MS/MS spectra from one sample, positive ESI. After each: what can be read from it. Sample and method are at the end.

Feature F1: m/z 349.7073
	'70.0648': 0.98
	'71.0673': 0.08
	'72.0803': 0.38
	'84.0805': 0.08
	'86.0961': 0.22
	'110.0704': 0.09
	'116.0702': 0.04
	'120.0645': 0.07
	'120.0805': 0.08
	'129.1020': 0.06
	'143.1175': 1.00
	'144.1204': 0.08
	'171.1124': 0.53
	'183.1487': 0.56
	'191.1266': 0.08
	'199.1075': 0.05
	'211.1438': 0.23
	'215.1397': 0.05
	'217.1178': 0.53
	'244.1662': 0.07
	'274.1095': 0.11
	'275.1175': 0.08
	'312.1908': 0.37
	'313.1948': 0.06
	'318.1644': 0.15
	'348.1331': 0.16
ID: Fragments with one fitting formula: 143.1175 C7H15N2O+, 129.1020 C6H13N2O+, 120.0645 C4H10NO3+, 110.0704 C5H8N3+, 86.0961 C5H12N+, 84.0805 C5H10N+, 72.0803 C4H10N+, 70.0648 C4H8N+. RT = 3.9 min

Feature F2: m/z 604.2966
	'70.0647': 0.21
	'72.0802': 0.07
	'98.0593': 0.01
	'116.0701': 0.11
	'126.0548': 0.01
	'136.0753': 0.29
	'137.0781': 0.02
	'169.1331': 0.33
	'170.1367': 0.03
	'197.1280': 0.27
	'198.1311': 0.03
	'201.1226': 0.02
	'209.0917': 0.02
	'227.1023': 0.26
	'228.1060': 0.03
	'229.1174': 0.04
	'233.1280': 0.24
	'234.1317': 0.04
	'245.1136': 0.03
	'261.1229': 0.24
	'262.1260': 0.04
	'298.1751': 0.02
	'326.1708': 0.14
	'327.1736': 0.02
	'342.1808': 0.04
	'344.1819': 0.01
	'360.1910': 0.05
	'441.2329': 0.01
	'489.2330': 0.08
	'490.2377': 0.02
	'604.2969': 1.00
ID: [M+H]+ of C29H41N5O9; probably beta-casochemotide-1, CC(C)C(NC(=O)C1CCCN1C(=O)C(N)Cc1ccc(O)cc1)C(=O)NC(CCC(=O)O)C(=O)N1CCCC1C(=O)O or a near isomer. Class: Polypeptides. RT = 4.0 min.
Possible structures for C29H41N5O9 [M+H]+ (probability): 75% beta-casochemotide-1, CC(C)C(NC(=O)C1CCCN1C(=O)C(N)Cc1ccc(O)cc1)C(=O)NC(CCC(=O)O)C(=O)N1CCCC1C(=O)O; 25% other
Peak formulas, by exact mass: 604.2969 C29H42N5O9+ precursor; 489.2330 C24H33N4O7+; 441.2329 C20H33N4O7+; 360.1910 C19H26N3O4+; 342.1808 C19H24N3O3+; 326.1708 C15H24N3O5+; 298.1751 C14H24N3O4+; 261.1229 C14H17N2O3+; 245.1136 C10H17N2O5+; 233.1280 C13H17N2O2+; 229.1174 C10H17N2O4+; 227.1023 C10H15N2O4+; 209.0917 C10H13N2O3+; 201.1226 C9H17N2O3+; 197.1280 C10H17N2O2+; 169.1331 C9H17N2O+; 136.0753 C8H10NO+; 126.0548 C6H8NO2+; 116.0701 C5H10NO2+; 98.0593 C5H8NO+; 72.0802 C4H10N+; 70.0647 C4H8N+

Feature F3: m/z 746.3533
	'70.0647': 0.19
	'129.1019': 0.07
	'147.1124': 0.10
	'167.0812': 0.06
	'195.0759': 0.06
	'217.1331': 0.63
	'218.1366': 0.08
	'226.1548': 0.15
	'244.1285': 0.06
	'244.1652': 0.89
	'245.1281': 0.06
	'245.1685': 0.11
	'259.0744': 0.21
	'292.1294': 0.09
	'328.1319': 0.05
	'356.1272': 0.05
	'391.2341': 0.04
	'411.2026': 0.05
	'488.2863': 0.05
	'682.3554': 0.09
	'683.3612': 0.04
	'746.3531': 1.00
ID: Likely formula C35H51N7O9S ([M+H]+, ion C35H52N7O9S+). Class: Polypeptides. RT = 4.0 min.
Possible structures for C35H51N7O9S [M+H]+ (probability): 20% CS(=O)CCC(NC(=O)C1CCC(=O)N1)C(=O)N1CCCC1C(=O)NC(Cc1ccccc1)C(=O)N1CCCC1C(=O)NC(CCCCN)C(=O)O (in silico); 80% other
Peak formulas, by exact mass: 746.3531 C35H52N7O9S+ precursor; 391.2341 C20H31N4O4+; 245.1281 C14H17N2O2+; 244.1652 C11H22N3O3+; 244.1285 C10H18N3O4+; 226.1548 C11H20N3O2+; 217.1331 C13H17N2O+; 195.0759 C9H11N2O3+; 167.0812 C8H11N2O2+; 147.1124 C6H15N2O2+; 129.1019 C6H13N2O+; 70.0647 C4H8N+

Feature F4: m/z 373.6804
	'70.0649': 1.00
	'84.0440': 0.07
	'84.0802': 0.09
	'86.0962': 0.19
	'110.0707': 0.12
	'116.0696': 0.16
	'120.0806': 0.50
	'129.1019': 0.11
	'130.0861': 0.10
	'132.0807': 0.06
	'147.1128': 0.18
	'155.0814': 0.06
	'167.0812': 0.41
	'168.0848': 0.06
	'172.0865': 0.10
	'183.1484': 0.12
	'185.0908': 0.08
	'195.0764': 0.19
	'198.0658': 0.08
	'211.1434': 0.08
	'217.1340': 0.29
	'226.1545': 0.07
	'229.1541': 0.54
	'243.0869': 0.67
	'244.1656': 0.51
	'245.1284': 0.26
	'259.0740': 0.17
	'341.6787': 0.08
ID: Fragments with one fitting formula: 167.0812 C8H11N2O2+, 155.0814 C7H11N2O2+, 132.0807 C9H10N+, 130.0861 C6H12NO2+, 129.1019 C6H13N2O+, 116.0696 C5H10NO2+, 110.0707 C5H8N3+, 86.0962 C5H12N+, 84.0802 C5H10N+, 84.0440 C4H6NO+, 70.0649 C4H8N+. RT = 4.0 min

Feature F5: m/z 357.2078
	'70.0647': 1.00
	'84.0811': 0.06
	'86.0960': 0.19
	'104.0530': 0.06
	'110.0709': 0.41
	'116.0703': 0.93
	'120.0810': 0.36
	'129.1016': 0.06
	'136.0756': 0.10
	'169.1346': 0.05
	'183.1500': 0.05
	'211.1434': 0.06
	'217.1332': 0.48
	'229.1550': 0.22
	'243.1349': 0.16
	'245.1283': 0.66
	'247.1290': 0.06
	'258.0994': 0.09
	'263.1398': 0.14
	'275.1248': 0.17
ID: Fragments with one fitting formula: 136.0756 C8H10NO+, 116.0703 C5H10NO2+, 110.0709 C5H8N3+, 86.0960 C5H12N+, 84.0811 C5H10N+, 70.0647 C4H8N+. RT = 4.0 min

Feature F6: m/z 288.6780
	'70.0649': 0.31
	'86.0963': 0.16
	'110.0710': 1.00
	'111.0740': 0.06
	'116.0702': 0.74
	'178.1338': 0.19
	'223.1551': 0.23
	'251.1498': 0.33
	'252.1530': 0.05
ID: Fragments with one fitting formula: 86.0963 C5H12N+, 70.0649 C4H8N+. RT = 4.1 min

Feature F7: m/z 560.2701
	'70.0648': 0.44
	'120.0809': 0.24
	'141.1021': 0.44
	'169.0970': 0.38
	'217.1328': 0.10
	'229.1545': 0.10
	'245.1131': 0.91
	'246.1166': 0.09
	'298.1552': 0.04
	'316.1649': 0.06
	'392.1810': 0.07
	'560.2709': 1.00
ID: [M+H]+ of C27H37N5O8; probably CC(N)C(=O)N1CCCC1C(=O)NC(Cc1ccccc1)C(=O)N1CCCC1C(=O)NC(CCC(=O)O)C(=O)O or a near isomer. Class: Polypeptides. RT = 4.1 min.
Possible structures for C27H37N5O8 [M+H]+ (probability): 76% CC(N)C(=O)N1CCCC1C(=O)NC(Cc1ccccc1)C(=O)N1CCCC1C(=O)NC(CCC(=O)O)C(=O)O; 24% other
Peak formulas, by exact mass: 560.2709 C27H38N5O8+ precursor; 392.1810 C19H26N3O6+; 316.1649 C17H22N3O3+; 298.1552 C17H20N3O2+; 245.1131 C10H17N2O5+; 217.1328 C13H17N2O+; 169.0970 C8H13N2O2+; 141.1021 C7H13N2O+; 70.0648 C4H8N+

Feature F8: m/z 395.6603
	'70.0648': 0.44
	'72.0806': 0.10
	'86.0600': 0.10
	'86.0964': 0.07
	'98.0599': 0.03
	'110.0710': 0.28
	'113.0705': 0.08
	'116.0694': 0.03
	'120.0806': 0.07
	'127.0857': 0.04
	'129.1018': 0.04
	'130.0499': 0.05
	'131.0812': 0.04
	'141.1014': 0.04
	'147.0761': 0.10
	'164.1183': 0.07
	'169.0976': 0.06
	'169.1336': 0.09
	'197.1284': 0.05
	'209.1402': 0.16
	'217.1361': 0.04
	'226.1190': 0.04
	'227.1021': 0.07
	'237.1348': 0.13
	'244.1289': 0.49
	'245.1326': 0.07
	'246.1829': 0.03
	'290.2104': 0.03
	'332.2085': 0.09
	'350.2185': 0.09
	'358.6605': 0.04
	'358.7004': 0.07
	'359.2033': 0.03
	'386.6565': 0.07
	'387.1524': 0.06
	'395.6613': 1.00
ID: Fragments with one fitting formula: 169.1336 C9H17N2O+, 147.0761 C5H11N2O3+, 131.0812 C5H11N2O2+, 130.0499 C5H8NO3+, 113.0705 C5H9N2O+, 110.0710 C5H8N3+, 98.0599 C5H8NO+, 86.0964 C5H12N+, 86.0600 C4H8NO+, 72.0806 C4H10N+, 70.0648 C4H8N+. RT = 4.1 min

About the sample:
Organism: Burkholderia
Instrument: impact
Preparation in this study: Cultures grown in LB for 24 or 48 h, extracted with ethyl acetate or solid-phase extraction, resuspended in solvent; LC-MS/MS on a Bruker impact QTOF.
Sample: medium: LB; strain: Burkholderia cenocepacia K56-2; time: 48 h; extract: solid-phase extraction
Data set: Burkholderia trimethoprim LB
